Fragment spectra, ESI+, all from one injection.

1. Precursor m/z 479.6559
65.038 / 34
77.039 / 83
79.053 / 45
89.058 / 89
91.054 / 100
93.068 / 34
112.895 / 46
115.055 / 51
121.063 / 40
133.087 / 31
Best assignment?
By mass alone: 91.054 C7H7+. Often a marker: 91.054 (benzyl or tropylium); isomers are possible. It comes off at 195 s.

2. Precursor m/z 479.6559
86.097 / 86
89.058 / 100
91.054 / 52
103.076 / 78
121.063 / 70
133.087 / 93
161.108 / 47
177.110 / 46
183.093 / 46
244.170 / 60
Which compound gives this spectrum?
By mass alone: 103.076 C5H11O2+, 91.054 C7H7+. Often a marker: 91.054 (benzyl or tropylium); isomers are possible. It comes off at 196 s.

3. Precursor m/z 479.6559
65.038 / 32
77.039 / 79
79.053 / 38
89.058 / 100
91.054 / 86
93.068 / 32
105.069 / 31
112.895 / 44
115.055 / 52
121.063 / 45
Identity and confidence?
By mass alone: 91.054 C7H7+. Often a marker: 91.054 (benzyl or tropylium); isomers are possible. It comes off at 196 s.

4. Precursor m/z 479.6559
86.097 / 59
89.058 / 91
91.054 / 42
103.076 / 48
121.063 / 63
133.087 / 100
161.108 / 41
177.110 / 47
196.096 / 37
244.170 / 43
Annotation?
By mass alone: 103.076 C5H11O2+, 91.054 C7H7+. Often a marker: 91.054 (benzyl or tropylium); isomers are possible. It comes off at 196 s.

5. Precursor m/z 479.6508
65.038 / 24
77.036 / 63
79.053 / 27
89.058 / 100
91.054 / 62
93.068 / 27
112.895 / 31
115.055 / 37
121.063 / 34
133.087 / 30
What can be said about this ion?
By mass alone: 91.054 C7H7+. Often a marker: 91.054 (benzyl or tropylium); isomers are possible. It comes off at 196 s.

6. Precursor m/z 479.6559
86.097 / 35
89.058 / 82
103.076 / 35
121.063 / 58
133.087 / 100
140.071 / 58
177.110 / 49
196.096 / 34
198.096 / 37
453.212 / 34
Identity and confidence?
By mass alone: 140.071 C7H10NO2+, 103.076 C5H11O2+. It comes off at 197 s.

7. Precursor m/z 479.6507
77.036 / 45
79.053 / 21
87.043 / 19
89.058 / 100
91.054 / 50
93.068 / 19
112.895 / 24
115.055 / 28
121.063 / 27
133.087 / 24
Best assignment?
By mass alone: 91.054 C7H7+. Often a marker: 91.054 (benzyl or tropylium); isomers are possible. It comes off at 197 s.

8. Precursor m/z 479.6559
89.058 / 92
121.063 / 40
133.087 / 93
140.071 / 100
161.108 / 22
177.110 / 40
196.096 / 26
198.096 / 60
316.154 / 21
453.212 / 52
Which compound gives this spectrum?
By mass alone: 140.071 C7H10NO2+. It comes off at 197 s.

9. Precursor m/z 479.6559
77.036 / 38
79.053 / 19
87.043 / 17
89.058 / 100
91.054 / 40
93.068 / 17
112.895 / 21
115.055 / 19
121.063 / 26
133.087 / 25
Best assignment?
By mass alone: 91.054 C7H7+. Often a marker: 91.054 (benzyl or tropylium); isomers are possible. It comes off at 197 s.

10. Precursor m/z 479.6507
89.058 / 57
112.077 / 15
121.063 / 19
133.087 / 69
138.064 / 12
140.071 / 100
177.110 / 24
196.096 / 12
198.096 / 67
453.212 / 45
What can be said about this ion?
By mass alone: 140.071 C7H10NO2+. It comes off at 198 s.

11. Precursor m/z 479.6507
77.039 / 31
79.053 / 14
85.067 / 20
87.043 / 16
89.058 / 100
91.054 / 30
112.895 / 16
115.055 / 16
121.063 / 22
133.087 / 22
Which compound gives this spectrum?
By mass alone: 91.054 C7H7+. Often a marker: 91.054 (benzyl or tropylium); isomers are possible. It comes off at 198 s.

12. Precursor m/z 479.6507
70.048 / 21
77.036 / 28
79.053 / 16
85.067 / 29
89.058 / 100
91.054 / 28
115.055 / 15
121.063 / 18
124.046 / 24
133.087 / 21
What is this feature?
By mass alone: 91.054 C7H7+. Often a marker: 91.054 (benzyl or tropylium); isomers are possible. It comes off at 198 s.

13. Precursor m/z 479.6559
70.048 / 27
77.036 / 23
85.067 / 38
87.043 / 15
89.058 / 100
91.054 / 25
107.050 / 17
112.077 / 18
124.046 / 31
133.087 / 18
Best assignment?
By mass alone: 107.050 C7H7O+, 91.054 C7H7+. Often a marker: 91.054 (benzyl or tropylium); isomers are possible. It comes off at 199 s.

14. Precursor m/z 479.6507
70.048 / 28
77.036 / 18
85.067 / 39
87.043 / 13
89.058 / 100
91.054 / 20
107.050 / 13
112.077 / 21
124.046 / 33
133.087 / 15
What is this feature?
By mass alone: 107.050 C7H7O+, 91.054 C7H7+. Often a marker: 91.054 (benzyl or tropylium); isomers are possible. It comes off at 199 s.

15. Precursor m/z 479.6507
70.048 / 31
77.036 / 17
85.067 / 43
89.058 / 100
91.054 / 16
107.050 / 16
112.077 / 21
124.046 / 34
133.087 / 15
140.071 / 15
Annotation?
By mass alone: 140.071 C7H10NO2+, 107.050 C7H7O+, 91.054 C7H7+. Often a marker: 91.054 (benzyl or tropylium); isomers are possible. It comes off at 200 s.

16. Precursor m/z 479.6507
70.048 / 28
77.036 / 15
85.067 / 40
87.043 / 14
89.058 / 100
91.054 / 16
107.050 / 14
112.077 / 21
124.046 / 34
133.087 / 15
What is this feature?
By mass alone: 107.050 C7H7O+, 91.054 C7H7+. Often a marker: 91.054 (benzyl or tropylium); isomers are possible. It comes off at 200 s.

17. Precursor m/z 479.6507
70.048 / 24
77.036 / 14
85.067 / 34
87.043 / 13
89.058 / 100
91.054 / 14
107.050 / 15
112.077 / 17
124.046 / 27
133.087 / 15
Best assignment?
By mass alone: 107.050 C7H7O+, 91.054 C7H7+. It comes off at 201 s.

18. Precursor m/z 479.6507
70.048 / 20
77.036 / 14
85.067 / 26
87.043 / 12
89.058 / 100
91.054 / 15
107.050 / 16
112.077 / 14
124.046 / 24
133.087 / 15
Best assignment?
By mass alone: 107.050 C7H7O+, 91.054 C7H7+. It comes off at 202 s.

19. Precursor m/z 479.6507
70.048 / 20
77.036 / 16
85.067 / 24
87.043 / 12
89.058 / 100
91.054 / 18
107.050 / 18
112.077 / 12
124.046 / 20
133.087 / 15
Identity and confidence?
By mass alone: 107.050 C7H7O+, 91.054 C7H7+. Often a marker: 91.054 (benzyl or tropylium); isomers are possible. It comes off at 202 s.

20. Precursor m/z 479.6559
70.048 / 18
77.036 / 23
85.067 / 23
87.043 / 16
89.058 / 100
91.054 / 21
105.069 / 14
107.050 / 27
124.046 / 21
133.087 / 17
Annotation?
By mass alone: 107.050 C7H7O+, 91.054 C7H7+. Often a marker: 91.054 (benzyl or tropylium); isomers are possible. It comes off at 203 s.

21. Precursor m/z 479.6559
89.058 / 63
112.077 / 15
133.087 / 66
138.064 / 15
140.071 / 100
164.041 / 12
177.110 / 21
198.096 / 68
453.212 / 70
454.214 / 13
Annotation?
By mass alone: 140.071 C7H10NO2+. It comes off at 203 s.

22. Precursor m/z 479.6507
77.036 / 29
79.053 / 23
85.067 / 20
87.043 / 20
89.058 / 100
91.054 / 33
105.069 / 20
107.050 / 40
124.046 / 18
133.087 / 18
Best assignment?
By mass alone: 107.050 C7H7O+, 91.054 C7H7+. Often a marker: 91.054 (benzyl or tropylium); isomers are possible. It comes off at 203 s.

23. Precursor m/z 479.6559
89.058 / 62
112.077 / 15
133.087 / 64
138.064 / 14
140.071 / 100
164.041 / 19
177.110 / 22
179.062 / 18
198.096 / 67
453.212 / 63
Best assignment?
By mass alone: 140.071 C7H10NO2+. It comes off at 203 s.

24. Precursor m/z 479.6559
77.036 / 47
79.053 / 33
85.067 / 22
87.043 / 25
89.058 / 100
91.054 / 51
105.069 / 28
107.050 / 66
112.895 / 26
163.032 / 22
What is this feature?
By mass alone: 107.050 C7H7O+, 91.054 C7H7+. Often a marker: 91.054 (benzyl or tropylium); isomers are possible. It comes off at 204 s.

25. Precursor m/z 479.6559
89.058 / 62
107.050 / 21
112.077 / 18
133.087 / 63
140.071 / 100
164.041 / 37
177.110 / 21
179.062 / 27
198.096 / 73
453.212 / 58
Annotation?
By mass alone: 140.071 C7H10NO2+, 107.050 C7H7O+. It comes off at 204 s.

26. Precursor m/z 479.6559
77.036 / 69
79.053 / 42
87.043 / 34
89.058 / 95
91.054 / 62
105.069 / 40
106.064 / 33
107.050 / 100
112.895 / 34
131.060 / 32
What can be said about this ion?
By mass alone: 131.060 C8H7N2+, 107.050 C7H7O+, 91.054 C7H7+. Often a marker: 91.054 (benzyl or tropylium); isomers are possible. It comes off at 204 s.

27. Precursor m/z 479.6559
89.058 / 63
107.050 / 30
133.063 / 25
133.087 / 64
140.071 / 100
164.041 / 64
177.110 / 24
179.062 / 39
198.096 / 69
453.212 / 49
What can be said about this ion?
By mass alone: 140.071 C7H10NO2+, 107.050 C7H7O+. It comes off at 204 s.

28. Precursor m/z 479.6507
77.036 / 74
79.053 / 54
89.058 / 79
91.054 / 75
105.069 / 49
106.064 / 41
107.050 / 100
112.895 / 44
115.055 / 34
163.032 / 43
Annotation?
By mass alone: 107.050 C7H7O+, 91.054 C7H7+. Often a marker: 91.054 (benzyl or tropylium); isomers are possible. It comes off at 205 s.

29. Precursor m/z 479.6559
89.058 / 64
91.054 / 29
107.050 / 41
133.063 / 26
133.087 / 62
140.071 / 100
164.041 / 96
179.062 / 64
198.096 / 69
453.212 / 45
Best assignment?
By mass alone: 140.071 C7H10NO2+, 107.050 C7H7O+, 91.054 C7H7+. Often a marker: 91.054 (benzyl or tropylium); isomers are possible. It comes off at 205 s.

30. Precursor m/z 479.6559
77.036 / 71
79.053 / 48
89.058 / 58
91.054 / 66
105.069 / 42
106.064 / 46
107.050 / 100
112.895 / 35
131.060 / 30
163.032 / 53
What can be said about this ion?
By mass alone: 131.060 C8H7N2+, 107.050 C7H7O+, 91.054 C7H7+. Often a marker: 91.054 (benzyl or tropylium); isomers are possible. It comes off at 205 s.

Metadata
Organism listed for the study: Water
Preparation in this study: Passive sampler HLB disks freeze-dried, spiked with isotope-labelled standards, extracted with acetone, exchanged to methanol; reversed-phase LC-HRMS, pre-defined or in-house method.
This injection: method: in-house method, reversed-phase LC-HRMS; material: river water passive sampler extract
